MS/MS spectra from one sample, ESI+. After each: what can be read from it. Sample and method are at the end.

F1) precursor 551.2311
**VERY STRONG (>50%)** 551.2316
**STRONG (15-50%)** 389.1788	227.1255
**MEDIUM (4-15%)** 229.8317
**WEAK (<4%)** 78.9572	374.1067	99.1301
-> Ion formula probably C22H40NaO14+. Estimated probability 0.87. RT 1.7 min.
Assigned peaks: 227.1255: C10H20NaO4+; 389.1788: C16H30NaO9+; 551.2316: C22H40NaO14+ precursor

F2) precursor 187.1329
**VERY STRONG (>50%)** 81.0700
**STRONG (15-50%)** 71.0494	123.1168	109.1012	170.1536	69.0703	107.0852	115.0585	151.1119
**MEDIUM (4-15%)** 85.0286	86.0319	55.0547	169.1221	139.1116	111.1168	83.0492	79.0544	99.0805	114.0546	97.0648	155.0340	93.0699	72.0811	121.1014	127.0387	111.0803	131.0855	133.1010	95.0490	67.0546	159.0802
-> C10H19O3+; most likely C10H18O3 as [M+H]+. No structure assigned. Estimated probability 0.79. RT 1.7 min.
Assigned peaks: 55.0547: C4H7+; 67.0546: C5H7+; 69.0703: C5H9+; 71.0494: C4H7O+; 79.0544: C6H7+; 81.0700: C6H9+; 83.0492: C5H7O+; 85.0286: C4H5O2+; 93.0699: C7H9+ (loss of C3H10O3); 95.0490: C6H7O+ (loss of C4H12O2); 97.0648: C6H9O+ (loss of C4H10O2); 99.0805: C6H11O+ (loss of C4H8O2); 107.0852: C8H11+ (loss of C2H8O3); 109.1012: C8H13+ (loss of C2H6O3); 111.0803: C7H11O+ (loss of C3H8O2); 111.1168: C8H15+ (loss of C2H4O3); 121.1014: C9H13+ (loss of CH6O3); 123.1168: C9H15+ (loss of CH2O2 + H2O); 133.1010: C10H13+ (loss of 3 H2O); 139.1116: C9H15O+ (loss of CH4O2); 151.1119: C10H15O+ (loss of 2 H2O); 169.1221: C10H17O2+ (loss of H2O)

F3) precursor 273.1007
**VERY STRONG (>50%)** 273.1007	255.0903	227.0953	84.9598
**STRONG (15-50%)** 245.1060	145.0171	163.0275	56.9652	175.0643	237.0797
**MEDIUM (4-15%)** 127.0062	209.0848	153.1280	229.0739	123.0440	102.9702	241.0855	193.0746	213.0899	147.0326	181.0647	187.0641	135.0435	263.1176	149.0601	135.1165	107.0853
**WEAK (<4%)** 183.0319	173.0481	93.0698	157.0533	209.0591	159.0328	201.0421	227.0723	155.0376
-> Likely calcium adduct ion: CaC11H21O5+. Estimated probability 0.70. RT 1.8 min.

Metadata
Source given for the study: environmental samples
Instrument: Q Exactive
Study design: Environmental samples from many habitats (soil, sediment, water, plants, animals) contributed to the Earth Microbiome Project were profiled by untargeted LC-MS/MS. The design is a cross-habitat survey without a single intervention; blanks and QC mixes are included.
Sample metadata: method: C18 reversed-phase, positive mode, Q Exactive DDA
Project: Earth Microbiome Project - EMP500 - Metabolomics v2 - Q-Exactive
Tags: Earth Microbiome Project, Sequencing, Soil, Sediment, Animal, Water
